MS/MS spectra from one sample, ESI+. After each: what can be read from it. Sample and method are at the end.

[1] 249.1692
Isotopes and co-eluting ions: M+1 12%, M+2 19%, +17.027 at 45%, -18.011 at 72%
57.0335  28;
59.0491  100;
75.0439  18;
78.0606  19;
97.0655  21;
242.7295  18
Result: Likely formula C12H24O5 ([M+H]+, ion C12H25O5+). RT 0.8 min. Collision energy 50.
Peak assignments: 97.0655 = C6H9O+ | 75.0439 = C3H7O2+ | 59.0491 = C3H7O+ | 57.0335 = C3H5O+

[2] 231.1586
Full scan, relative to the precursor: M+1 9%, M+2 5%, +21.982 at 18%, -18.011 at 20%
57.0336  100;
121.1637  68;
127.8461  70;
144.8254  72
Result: Tentative composition C12H23O4+. Some main peaks are unassigned, so the spectrum may be mixed. RT 0.8 min. Collision energy 50.

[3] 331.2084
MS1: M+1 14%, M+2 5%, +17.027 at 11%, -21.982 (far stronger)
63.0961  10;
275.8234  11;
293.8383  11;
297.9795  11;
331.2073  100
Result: Ion formula C15H32NaO6+; adduct and structure open. Another ion of the same compound would help confirm this. RT 0.8 min. Collision energy 50.

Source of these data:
Mass spectrometer: Thermo Orbitrap Exploris 240
This injection: run type: blank
Study: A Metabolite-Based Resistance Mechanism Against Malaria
